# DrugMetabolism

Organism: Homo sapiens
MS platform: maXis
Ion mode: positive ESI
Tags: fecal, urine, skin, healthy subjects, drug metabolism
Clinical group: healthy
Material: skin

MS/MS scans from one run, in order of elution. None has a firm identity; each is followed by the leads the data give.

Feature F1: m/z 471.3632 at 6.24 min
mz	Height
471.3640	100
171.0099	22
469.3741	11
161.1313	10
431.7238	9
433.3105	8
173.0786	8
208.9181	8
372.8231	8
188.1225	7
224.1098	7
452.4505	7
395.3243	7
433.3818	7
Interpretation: Best ion formula, uncertain: C27H51O6+. A better scan would help confirm this.

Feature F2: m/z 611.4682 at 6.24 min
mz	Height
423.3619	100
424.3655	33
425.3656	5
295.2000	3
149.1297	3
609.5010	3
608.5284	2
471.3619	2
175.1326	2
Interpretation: Likely formula C39H62O5 ([M+H]+, ion C39H63O5+). Likely class: Prenol lipids. A better scan would help confirm this.
Peak assignments: 423.3619 = C30H47O+

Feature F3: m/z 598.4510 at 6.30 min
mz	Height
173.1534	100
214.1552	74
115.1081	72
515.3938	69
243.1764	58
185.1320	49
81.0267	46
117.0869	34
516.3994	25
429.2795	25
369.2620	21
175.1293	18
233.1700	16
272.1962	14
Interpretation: Likely formula C30H60O10 ([M+NH4]+, ion C30H64NO10+). A better scan would help confirm this.
Peak assignments: 515.3938 = C29H55O7+ loss of CH9NO3 | 185.1320 = C14H17+ | 173.1534 = C10H21O2+

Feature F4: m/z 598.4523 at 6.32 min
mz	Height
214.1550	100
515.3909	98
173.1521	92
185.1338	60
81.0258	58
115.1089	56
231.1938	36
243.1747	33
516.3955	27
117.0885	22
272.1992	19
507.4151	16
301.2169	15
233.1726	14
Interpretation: Likely formula C30H60O10 ([M+NH4]+, ion C30H64NO10+). A better scan would help confirm this.
Peak assignments: 515.3909 = C29H55O7+ loss of CH9NO3 | 301.2169 = C20H29O2+ | 272.1992 = C18H26NO+ | 243.1747 = C17H23O+ | 233.1726 = C12H25O4+ | 231.1938 = C13H27O3+ | 173.1521 = C10H21O2+

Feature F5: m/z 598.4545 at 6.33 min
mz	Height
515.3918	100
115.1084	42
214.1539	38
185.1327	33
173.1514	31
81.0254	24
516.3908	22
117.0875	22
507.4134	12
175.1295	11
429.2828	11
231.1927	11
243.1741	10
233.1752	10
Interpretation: Best ion formula, uncertain: C30H64NO10+. A better scan would help confirm this.
Peak assignments: 516.3908 = C28H54NO7+ loss of C2H10O3 | 515.3918 = C29H55O7+ loss of CH9NO3 | 243.1741 = C17H23O+ | 233.1752 = C12H25O4+ | 231.1927 = C13H27O3+ | 185.1327 = C14H17+ | 173.1514 = C10H21O2+

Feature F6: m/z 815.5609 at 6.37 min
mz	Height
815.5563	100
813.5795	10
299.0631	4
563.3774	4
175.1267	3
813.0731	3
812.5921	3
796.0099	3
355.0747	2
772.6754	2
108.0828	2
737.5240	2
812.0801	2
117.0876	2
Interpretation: Best ion formula, uncertain: C46H81NaO8P+. Another ion of the same compound would help confirm this.

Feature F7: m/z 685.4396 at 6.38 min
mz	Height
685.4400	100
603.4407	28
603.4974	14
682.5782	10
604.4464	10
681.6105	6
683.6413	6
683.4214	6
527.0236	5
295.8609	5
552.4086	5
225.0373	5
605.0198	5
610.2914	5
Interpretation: The ion is C42H63NaO4P+. Another ion of the same compound would help confirm this.

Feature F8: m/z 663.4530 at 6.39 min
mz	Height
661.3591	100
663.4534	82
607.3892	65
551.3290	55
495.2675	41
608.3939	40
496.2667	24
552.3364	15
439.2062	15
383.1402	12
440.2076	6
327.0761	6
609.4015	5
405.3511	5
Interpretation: [M+H]+ of C42H63O4P; best candidate, uncertain: Tris(2,4-di-tert-butylphenyl)phosphate, CC(C)(C)c1ccc(OP(=O)(Oc2ccc(C(C)(C)C)cc2C(C)(C)C)Oc2ccc(C(C)(C)C)cc2C(C)(C)C)c(C(C)(C)C)c1.
Peak assignments: 663.4534 = precursor | 609.4015 = C38H58O4P+ loss of C4H6 | 607.3892 = C38H56O4P+ loss of C4H8 | 551.3290 = C34H48O4P+ | 495.2675 = C30H40O4P+ | 383.1402 = C22H24O4P+
Candidates for C42H63O4P [M+H]+, with the chance of each: Tris(2,4-di-tert-butylphenyl)phosphate, CC(C)(C)c1ccc(OP(=O)(Oc2ccc(C(C)(C)C)cc2C(C)(C)C)Oc2ccc(C(C)(C)C)cc2C(C)(C)C)c(C(C)(C)C)c1: 0.55 | tris(3,4-ditert-butylphenyl) phosphate, CC(C)(C)c1ccc(OP(=O)(Oc2ccc(C(C)(C)C)c(C(C)(C)C)c2)Oc2ccc(C(C)(C)C)c(C(C)(C)C)c2)cc1C(C)(C)C: 0.06 | tris(3,5-ditert-butylphenyl) phosphate, CC(C)(C)c1cc(OP(=O)(Oc2cc(C(C)(C)C)cc(C(C)(C)C)c2)Oc2cc(C(C)(C)C)cc(C(C)(C)C)c2)cc(C(C)(C)C)c1: 0.04 | tris(2,5-ditert-butylphenyl) phosphate, CC(C)(C)c1ccc(C(C)(C)C)c(OP(=O)(Oc2cc(C(C)(C)C)ccc2C(C)(C)C)Oc2cc(C(C)(C)C)ccc2C(C)(C)C)c1: 0.04 | other: 0.31

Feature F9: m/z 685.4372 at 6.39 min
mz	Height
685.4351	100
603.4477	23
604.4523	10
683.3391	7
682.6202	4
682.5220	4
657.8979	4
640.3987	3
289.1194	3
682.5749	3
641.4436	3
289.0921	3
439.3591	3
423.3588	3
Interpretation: The ion is C42H63NaO4P+. Another ion of the same compound would help confirm this.

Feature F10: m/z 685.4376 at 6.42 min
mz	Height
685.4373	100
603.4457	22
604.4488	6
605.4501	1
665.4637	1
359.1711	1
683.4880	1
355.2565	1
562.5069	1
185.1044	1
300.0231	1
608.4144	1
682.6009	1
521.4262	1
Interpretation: [M+Na]+ of C42H63O4P; best candidate, uncertain: Tris(2,4-di-tert-butylphenyl)phosphate, CC(C)(C)c1ccc(OP(=O)(Oc2ccc(C(C)(C)C)cc2C(C)(C)C)Oc2ccc(C(C)(C)C)cc2C(C)(C)C)c(C(C)(C)C)c1. Likely class: Organic phosphoric acids and derivatives. Another ion of the same compound would help confirm this.
Peak assignments: 685.4373 = precursor | 603.4457 = C42H60NaO+ loss of H3O3P | 359.1711 = C19H29NaO3P+

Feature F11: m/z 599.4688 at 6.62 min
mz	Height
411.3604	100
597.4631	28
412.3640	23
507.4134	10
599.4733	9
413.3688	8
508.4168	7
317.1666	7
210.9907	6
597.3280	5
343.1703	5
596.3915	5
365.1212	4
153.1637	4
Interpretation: Best ion formula, uncertain: C38H63O5+. A better scan would help confirm this.
Peak assignments: 507.4134 = C35H55O2+ loss of C3H8O3 | 411.3604 = C29H47O+ | 153.1637 = C11H21+
Candidates for C38H62O5 [M+H]+, with the chance of each: CCC(CCC(C)C1CCC2C3C(=O)C=C4CC(OC(=O)CCCCCCCC(=O)O)CCC4(C)C3CCC12C)C(C)C (in silico): 0.10 | other: 0.90

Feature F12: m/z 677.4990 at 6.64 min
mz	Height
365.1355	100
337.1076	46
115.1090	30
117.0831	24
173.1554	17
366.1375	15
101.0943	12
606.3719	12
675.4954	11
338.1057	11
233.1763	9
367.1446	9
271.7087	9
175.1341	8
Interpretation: Best ion formula, uncertain: C37H70N2NaO7+. A better scan would help confirm this.

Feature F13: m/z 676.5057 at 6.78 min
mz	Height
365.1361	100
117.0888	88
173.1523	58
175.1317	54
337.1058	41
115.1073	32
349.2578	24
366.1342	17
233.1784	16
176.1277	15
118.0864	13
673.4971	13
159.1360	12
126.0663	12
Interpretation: Low-mass fragments fit 118.0864 C5H12NO2+.

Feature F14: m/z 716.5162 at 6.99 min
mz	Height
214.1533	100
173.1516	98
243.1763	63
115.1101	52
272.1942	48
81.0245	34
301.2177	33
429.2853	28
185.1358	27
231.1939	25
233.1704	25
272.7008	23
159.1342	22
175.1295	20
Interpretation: Best ion formula, uncertain: C35H74NO13+. The call may need more than this one scan.
Peak assignments: 301.2177 = C20H29O2+ | 231.1939 = C13H27O3+ | 173.1516 = C10H21O2+ | 115.1101 = C7H15O+
Candidates for C35H70O13 [M+NH4]+, with the chance of each: CCCCCCCCCCCCCOCCOCCOCCOCCOCCOCCOCCOCCOCCOCCOCC(=O)O: 0.26 | other: 0.74

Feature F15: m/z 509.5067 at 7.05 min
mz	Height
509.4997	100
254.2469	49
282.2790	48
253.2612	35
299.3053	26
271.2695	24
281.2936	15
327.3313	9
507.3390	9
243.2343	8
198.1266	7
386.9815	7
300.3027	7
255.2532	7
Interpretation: [M+H]+ of C32H64N2O2; a weak lead is N-[2-(tetradecanoylamino)ethyl]hexadecanamide, CCCCCCCCCCCCCCCC(=O)NCCNC(=O)CCCCCCCCCCCCC or something close to it. A better scan would help confirm this.
Peak assignments: 509.4997 = precursor | 299.3053 = C18H39N2O+ | 282.2790 = C18H36NO+ | 281.2936 = C18H37N2+ | 254.2469 = C16H32NO+ | 253.2612 = C16H33N2+
Candidates for C32H64N2O2 [M+H]+, with the chance of each: N-[2-(tetradecanoylamino)ethyl]hexadecanamide, CCCCCCCCCCCCCCCC(=O)NCCNC(=O)CCCCCCCCCCCCC: 0.69 | other: 0.31

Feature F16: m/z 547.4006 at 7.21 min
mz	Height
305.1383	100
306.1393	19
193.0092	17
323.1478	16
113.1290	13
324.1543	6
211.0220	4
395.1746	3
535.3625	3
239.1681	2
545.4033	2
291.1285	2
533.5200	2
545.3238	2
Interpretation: Likely formula C33H54O6 ([M+H]+, ion C33H55O6+). A better scan would help confirm this.
Peak assignments: 323.1478 = C17H23O6+ | 305.1383 = C17H21O5+
Candidates for C33H54O6 [M+H]+, with the chance of each: Tris(2-ethylhexyl)trimellitate, CCCCC(CC)COC(=O)c1ccc(C(=O)OCC(CC)CCCC)c(C(=O)OCC(CC)CCCC)c1: 0.17 | tris(2-methylheptyl) benzene-1,2,4-tricarboxylate, CCCCCC(C)COC(=O)c1ccc(C(=O)OCC(C)CCCCC)c(C(=O)OCC(C)CCCCC)c1: 0.11 | trioctyl benzene-1,2,4-tricarboxylate, CCCCCCCCOC(=O)c1ccc(C(=O)OCCCCCCCC)c(C(=O)OCCCCCCCC)c1: 0.08 | CCCCCC(C)COC(=O)c1ccc(C(=O)OCCC(C)CCCC)c(C(=O)OCCCCC(C)CC)c1: 0.03 | other: 0.61

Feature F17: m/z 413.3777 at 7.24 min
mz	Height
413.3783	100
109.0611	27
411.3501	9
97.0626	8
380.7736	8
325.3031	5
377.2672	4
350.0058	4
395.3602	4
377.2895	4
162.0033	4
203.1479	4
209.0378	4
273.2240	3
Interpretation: Best ion formula, uncertain: C29H49O+. A better scan would help confirm this.

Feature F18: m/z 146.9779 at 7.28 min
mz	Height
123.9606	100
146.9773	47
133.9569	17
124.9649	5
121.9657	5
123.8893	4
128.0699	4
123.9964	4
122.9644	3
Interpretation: Likely inorganic or metal-containing ion.

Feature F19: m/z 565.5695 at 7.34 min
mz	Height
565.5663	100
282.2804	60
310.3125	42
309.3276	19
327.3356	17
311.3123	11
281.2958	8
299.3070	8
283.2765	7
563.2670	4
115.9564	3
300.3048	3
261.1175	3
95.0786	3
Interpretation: Likely N-[2-(hexadecanoylamino)ethyl]octadecanamide, CCCCCCCCCCCCCCCCCC(=O)NCCNC(=O)CCCCCCCCCCCCCCC or a close isomer (C36H72N2O2, [M+H]+). Likely class: Fatty Acyls. A better scan would help confirm this.
Peak assignments: 565.5663 = precursor | 327.3356 = C20H43N2O+ | 309.3276 = C20H41N2+ | 299.3070 = C18H39N2O+ | 282.2804 = C18H36NO+ | 281.2958 = C18H37N2+
Candidates for C36H72N2O2 [M+H]+, with the chance of each: N-[2-(hexadecanoylamino)ethyl]octadecanamide, CCCCCCCCCCCCCCCCCC(=O)NCCNC(=O)CCCCCCCCCCCCCCC: 0.74 | other: 0.26

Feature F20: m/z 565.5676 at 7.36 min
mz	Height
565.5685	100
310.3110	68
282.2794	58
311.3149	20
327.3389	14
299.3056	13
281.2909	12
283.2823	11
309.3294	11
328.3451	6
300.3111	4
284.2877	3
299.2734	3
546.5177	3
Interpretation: Likely N-[2-(hexadecanoylamino)ethyl]octadecanamide, CCCCCCCCCCCCCCCCCC(=O)NCCNC(=O)CCCCCCCCCCCCCCC or a close isomer (C36H72N2O2, [M+H]+).
Peak assignments: 565.5685 = precursor | 327.3389 = C20H43N2O+ | 310.3110 = C20H40NO+ | 299.3056 = C18H39N2O+ | 299.2734 = C22H35+ | 282.2794 = C18H36NO+ | 281.2909 = C18H37N2+
Candidates for C36H72N2O2 [M+H]+, with the chance of each: N-[2-(hexadecanoylamino)ethyl]octadecanamide, CCCCCCCCCCCCCCCCCC(=O)NCCNC(=O)CCCCCCCCCCCCCCC: 0.72 | other: 0.28

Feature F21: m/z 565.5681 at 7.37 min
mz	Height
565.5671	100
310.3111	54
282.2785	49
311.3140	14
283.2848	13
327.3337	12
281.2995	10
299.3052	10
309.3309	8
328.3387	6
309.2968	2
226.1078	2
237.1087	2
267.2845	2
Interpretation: Likely N-[2-(hexadecanoylamino)ethyl]octadecanamide, CCCCCCCCCCCCCCCCCC(=O)NCCNC(=O)CCCCCCCCCCCCCCC or a close isomer (C36H72N2O2, [M+H]+).
Peak assignments: 565.5671 = precursor | 327.3337 = C20H43N2O+ | 310.3111 = C20H40NO+ | 299.3052 = C18H39N2O+ | 282.2785 = C18H36NO+
Candidates for C36H72N2O2 [M+H]+, with the chance of each: N-[2-(hexadecanoylamino)ethyl]octadecanamide, CCCCCCCCCCCCCCCCCC(=O)NCCNC(=O)CCCCCCCCCCCCCCC: 0.72 | other: 0.28

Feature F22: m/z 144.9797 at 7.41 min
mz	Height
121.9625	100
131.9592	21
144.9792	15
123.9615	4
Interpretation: Likely inorganic or metal-containing ion. A better scan would help confirm this.

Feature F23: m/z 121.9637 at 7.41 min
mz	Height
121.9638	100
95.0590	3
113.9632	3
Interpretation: Likely inorganic or metal-containing ion. A better scan would help confirm this.

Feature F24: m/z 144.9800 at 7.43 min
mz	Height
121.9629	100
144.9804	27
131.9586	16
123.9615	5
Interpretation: Likely inorganic or metal-containing ion. A better scan would help confirm this.

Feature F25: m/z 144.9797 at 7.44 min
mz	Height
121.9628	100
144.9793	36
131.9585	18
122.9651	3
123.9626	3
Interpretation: Likely inorganic or metal-containing ion. A better scan would help confirm this.

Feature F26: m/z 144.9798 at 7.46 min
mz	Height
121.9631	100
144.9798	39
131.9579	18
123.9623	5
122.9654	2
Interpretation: Likely inorganic or metal-containing ion. A better scan would help confirm this.

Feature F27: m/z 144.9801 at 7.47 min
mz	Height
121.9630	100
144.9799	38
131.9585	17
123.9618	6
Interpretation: Likely inorganic or metal-containing ion. A better scan would help confirm this.

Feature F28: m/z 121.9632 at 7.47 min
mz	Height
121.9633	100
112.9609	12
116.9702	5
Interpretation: Likely inorganic or metal-containing ion.

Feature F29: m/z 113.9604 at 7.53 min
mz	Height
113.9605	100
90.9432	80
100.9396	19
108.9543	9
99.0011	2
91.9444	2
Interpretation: Likely inorganic or metal-containing ion.
